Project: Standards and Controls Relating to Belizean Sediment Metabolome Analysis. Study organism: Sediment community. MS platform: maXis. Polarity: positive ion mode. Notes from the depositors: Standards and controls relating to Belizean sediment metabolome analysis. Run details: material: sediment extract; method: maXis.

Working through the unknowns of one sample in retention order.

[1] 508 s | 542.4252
VERY STRONG, 50-100%: 542.424
STRONG, 20-50%: 89.059 [C4H9O2+] / 133.084 / 525.396 [C27H57O9+]
MEDIUM, 5-20%: 99.114 / 177.111 [C8H17O4+] / 371.227 / 526.404 / 539.407 / 540.417
WEAK, 0-5%: 85.100 / 87.041 / 97.099 / 111.114 / 117.090 [C6H13O2+] / 221.137 [C10H21O5+] / 243.229 [C15H31O2+] / 372.240
What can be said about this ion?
Likely formula C27H56O9 ([M+NH4]+, ion C27H60NO9+). This scan alone may not settle the call. Confidence 0.89.
Possible structures for C27H56O9 [M+NH4]+ (probability): CCCCCCCCCCCOCCOCCOCCOCCOCCOCCOCCOCCO (0.38); none of these (0.62)

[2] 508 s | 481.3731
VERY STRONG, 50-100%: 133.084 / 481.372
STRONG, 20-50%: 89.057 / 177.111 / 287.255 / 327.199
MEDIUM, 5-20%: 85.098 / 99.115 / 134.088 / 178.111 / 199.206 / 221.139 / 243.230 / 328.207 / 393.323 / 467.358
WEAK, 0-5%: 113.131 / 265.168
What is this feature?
Ion formula probably C25H53O8+. The call may need more than this one scan.

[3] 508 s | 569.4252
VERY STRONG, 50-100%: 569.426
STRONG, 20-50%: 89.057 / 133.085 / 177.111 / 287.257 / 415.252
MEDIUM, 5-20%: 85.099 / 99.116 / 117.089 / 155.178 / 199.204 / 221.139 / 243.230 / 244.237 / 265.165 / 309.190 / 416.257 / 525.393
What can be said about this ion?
Tentative formulas, best first: C30H57N4O6+ 0.11. Low-mass fragments fit 155.178 C11H23+, 133.085 C6H13O3+, 99.116 C7H15+.

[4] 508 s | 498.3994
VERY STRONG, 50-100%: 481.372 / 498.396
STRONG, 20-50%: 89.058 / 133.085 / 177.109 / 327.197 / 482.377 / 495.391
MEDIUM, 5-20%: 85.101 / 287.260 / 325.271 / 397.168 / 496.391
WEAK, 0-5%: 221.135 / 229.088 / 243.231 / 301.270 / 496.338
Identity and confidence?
Composition C25H56NO8+; not identified further. This scan alone may not settle the call.

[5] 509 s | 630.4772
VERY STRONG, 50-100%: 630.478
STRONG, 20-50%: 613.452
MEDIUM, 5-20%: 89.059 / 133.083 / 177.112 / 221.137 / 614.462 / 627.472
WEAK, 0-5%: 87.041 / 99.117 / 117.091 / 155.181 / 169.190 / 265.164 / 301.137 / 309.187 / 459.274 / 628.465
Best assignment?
Composition C31H68NO11+; not identified further. This scan alone may not settle the call.

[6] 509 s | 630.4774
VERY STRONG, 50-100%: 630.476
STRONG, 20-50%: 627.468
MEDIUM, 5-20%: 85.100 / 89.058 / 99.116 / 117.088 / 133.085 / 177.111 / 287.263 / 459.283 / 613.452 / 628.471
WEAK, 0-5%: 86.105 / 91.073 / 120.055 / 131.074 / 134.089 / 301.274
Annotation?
Likely formula C31H64O11 ([M+NH4]+, ion C31H68NO11+).

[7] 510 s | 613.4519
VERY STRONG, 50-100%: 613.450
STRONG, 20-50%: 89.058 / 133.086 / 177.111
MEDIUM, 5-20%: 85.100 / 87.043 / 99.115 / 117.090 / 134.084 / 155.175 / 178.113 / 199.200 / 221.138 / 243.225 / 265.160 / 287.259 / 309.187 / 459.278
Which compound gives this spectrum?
Composition C31H65O11+; not identified further. This ion alone may not settle the call.

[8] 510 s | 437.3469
VERY STRONG, 50-100%: 133.085 [C6H13O3+] / 283.174 [C12H27O7+] / 437.346 [C23H49O7+ (precursor)]
STRONG, 20-50%: 89.058 / 177.112 [C8H17O4+]
MEDIUM, 5-20%: 155.178 [C11H23+] / 195.123 / 239.144 / 284.179
WEAK, 0-5%: 85.101 [C6H13+] / 134.088 / 221.139 / 287.263
Best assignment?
Likely formula C23H48O7 ([M+H]+, ion C23H49O7+). This scan alone may not settle the call. Confidence 0.72.
Possible structures for C23H48O7 [M+H]+ (probability): CCCCCCCCCCCOCCOCCOCCOCCOCCOCCO (0.27); CCCCCCC(CCCC)OCCOCCOCCOCCOCCOCCO (0.04); CCCCCCOCCOCCOCCOCCOCCOCCOCCCCC (0.03); none of these (0.66)

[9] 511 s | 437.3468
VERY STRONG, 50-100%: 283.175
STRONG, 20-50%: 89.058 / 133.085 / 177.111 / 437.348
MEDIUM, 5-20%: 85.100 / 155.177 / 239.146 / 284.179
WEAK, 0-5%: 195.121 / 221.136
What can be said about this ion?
Ion formula probably C23H49O7+. This scan alone may not settle the call.

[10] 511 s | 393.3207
VERY STRONG, 50-100%: 239.148 [C10H23O6+]
STRONG, 20-50%: 89.058 / 133.084 / 393.320 [C21H45O6+ (precursor)]
MEDIUM, 5-20%: 85.099 / 155.178 [C11H23+] / 177.110 / 221.137 / 240.152
WEAK, 0-5%: 227.044
Identity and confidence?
Likely formula C21H44O6 ([M+H]+, ion C21H45O6+). This scan alone may not settle the call. Confidence 0.80.
Possible structures for C21H44O6 [M+H]+ (probability): 2-[2-[2-[2-(2-undecoxyethoxy)ethoxy]ethoxy]ethoxy]ethanol, CCCCCCCCCCCOCCOCCOCCOCCOCCO (0.30); CCCCCCCC(C)CCOCCOCCOCCOCCOCCO (0.07); CCCCCCCCC(C)COCCOCCOCCOCCOCCO (0.03); CCCCCCCC(CC)COCCOCCOCCOCCOCCO (0.03); none of these (0.57)

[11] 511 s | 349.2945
VERY STRONG, 50-100%: 195.122 [C8H19O5+]
STRONG, 20-50%: 89.058 / 133.084 / 349.294 [C19H41O5+ (precursor)]
MEDIUM, 5-20%: 177.110 / 196.128 / 290.952
WEAK, 0-5%: 85.101 [C6H13+] / 155.181
Which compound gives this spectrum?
Likely formula C19H40O5 ([M+H]+, ion C19H41O5+). This scan alone may not settle the call. Confidence 0.92.
Possible structures for C19H40O5 [M+H]+ (probability): 2-[2-[2-(2-undecoxyethoxy)ethoxy]ethoxy]ethanol, CCCCCCCCCCCOCCOCCOCCOCCO (0.30); 2-[2-[2-[2-(3-methyldecoxy)ethoxy]ethoxy]ethoxy]ethanol, CCCCCCCC(C)CCOCCOCCOCCOCCO (0.05); 2-[2-[2-[2-(2-methyldecoxy)ethoxy]ethoxy]ethoxy]ethanol, CCCCCCCCC(C)COCCOCCOCCOCCO (0.04); 2-[2-[2-[2-(9-methyldecoxy)ethoxy]ethoxy]ethoxy]ethanol, CC(C)CCCCCCCCOCCOCCOCCOCCO (0.03); 2-[2-[2-[2-(4-methyldecoxy)ethoxy]ethoxy]ethoxy]ethanol, CCCCCCC(C)CCCOCCOCCOCCOCCO (0.03); none of these (0.55)

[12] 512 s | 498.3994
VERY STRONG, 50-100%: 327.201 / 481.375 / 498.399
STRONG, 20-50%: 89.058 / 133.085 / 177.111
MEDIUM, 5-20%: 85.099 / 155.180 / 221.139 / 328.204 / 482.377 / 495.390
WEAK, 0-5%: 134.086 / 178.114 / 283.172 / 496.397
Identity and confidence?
Composition C25H56NO8+; not identified further. This scan alone may not settle the call.

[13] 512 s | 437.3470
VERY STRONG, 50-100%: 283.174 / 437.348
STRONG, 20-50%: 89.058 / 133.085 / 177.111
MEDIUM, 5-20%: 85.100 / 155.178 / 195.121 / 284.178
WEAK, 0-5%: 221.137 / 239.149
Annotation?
Low-mass fragments fit 155.178 C11H23+, 85.100 C6H13+.

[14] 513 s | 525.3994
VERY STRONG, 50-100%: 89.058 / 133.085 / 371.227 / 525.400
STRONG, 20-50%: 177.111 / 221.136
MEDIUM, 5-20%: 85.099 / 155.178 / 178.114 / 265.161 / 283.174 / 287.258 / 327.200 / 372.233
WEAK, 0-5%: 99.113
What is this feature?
Low-mass fragments fit 155.178 C11H23+, 133.085 C6H13O3+.

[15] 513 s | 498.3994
VERY STRONG, 50-100%: 327.200 [C14H31O8+] / 481.372 [C25H53O8+] / 498.399 [C25H56NO8+ (precursor)]
STRONG, 20-50%: 89.058 [C4H9O2+] / 133.085 [C6H13O3+]
MEDIUM, 5-20%: 85.100 [C6H13+] / 177.111 [C8H17O4+] / 221.139 / 283.176 / 328.203 / 482.378 / 495.390
WEAK, 0-5%: 113.130 / 134.088 / 155.178 [C11H23+] / 483.380 / 496.399
Which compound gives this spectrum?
Likely formula C25H52O8 ([M+NH4]+, ion C25H56NO8+). This scan alone may not settle the call. Confidence 0.83.
Possible structures for C25H52O8 [M+NH4]+ (probability): CCCCCCCCCCCOCCOCCOCCOCCOCCOCCOCCO (0.38); none of these (0.62)

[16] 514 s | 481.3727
VERY STRONG, 50-100%: 89.058 / 133.085 [C6H13O3+] / 327.200 [C14H31O8+] / 481.373 [C25H53O8+ (precursor)]
STRONG, 20-50%: 177.110 [C8H17O4+]
MEDIUM, 5-20%: 85.099 / 155.178 [C11H23+] / 221.137 [C10H21O5+] / 239.148 [C10H23O6+] / 265.162 [C12H25O6+] / 283.173 [C12H27O7+] / 287.257 / 313.272 / 328.201
What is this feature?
Ion formula probably C25H53O8+. Confidence 0.67.

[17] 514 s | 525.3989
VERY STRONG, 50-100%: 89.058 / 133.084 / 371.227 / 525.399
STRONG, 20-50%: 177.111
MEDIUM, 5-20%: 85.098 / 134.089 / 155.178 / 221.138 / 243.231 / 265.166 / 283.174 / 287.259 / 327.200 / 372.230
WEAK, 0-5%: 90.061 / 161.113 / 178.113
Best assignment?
Ion formula probably C27H57O9+. This ion alone may not settle the call.

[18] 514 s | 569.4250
VERY STRONG, 50-100%: 89.059 [C4H9O2+] / 133.084 [C6H13O3+] / 415.251 [C18H39O10+] / 569.425 [C29H61O10+ (precursor)]
STRONG, 20-50%: 177.111 [C8H17O4+]
MEDIUM, 5-20%: 85.100 [C6H13+] / 99.114 / 131.068 / 155.179 [C11H23+] / 178.116 / 221.135 / 243.232 / 265.166 / 287.258 / 309.189 [C14H29O7+] / 327.200 [C14H31O8+] / 371.225 [C16H35O9+] / 416.260
Annotation?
Likely formula C29H60O10 ([M+H]+, ion C29H61O10+). Confidence 0.88.
Possible structures for C29H60O10 [M+H]+ (probability): CCCCCCCCCCCOCCOCCOCCOCCOCCOCCOCCOCCOCCO (0.27); none of these (0.73)

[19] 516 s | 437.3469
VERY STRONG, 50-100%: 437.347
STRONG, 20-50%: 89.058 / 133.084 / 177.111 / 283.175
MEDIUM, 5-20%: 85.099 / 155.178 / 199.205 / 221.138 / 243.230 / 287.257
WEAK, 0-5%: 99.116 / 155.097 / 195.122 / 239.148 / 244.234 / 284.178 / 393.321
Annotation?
Low-mass fragments fit 155.178 C11H23+, 99.116 C7H15+.

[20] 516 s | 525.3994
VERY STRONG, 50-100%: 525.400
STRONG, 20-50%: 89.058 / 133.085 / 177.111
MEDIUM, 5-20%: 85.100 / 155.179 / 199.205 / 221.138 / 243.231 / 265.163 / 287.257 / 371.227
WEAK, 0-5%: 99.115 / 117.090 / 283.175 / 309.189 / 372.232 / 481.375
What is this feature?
Low-mass fragments fit 155.179 C11H23+, 85.100 C6H13+.

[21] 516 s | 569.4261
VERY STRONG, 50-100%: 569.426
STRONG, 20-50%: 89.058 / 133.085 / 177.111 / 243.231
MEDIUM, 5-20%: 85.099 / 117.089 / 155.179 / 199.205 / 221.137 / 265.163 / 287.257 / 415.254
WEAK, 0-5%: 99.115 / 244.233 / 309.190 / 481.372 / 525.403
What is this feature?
Tentative formulas, best first: C30H57N4O6+ 0.10. Low-mass fragments fit 155.179 C11H23+, 133.085 C6H13O3+.

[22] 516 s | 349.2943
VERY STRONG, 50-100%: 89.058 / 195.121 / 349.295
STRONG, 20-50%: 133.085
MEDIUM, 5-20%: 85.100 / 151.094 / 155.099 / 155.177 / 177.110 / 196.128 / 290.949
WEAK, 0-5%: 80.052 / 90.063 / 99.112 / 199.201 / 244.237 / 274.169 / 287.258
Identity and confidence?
Low-mass fragments fit 133.085 C6H13O3+, 85.100 C6H13+.

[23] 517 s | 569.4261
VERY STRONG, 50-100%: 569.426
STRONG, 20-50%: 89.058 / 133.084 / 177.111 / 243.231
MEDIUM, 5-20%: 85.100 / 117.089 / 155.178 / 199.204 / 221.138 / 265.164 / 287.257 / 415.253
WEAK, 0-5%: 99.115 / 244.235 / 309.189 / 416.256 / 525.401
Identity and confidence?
Tentative formulas, best first: C30H57N4O6+ 0.19. Low-mass fragments fit 155.178 C11H23+, 85.100 C6H13+.

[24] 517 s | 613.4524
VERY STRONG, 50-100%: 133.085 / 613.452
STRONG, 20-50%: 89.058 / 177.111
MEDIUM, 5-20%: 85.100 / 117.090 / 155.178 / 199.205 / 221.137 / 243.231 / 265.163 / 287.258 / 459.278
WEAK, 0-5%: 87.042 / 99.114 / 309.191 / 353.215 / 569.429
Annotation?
Tentative formulas, best first: C32H61N4O7+ 0.18. Low-mass fragments fit 155.178 C11H23+, 133.085 C6H13O3+, 117.090 C6H13O2+, 85.100 C6H13+.

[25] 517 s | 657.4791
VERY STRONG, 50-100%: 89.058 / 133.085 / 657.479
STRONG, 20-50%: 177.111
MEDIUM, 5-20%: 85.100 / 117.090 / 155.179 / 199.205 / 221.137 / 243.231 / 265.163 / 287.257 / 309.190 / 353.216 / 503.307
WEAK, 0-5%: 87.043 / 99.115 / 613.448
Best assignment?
Low-mass fragments fit 155.179 C11H23+, 133.085 C6H13O3+, 99.115 C7H15+, 87.043 C4H7O2+.
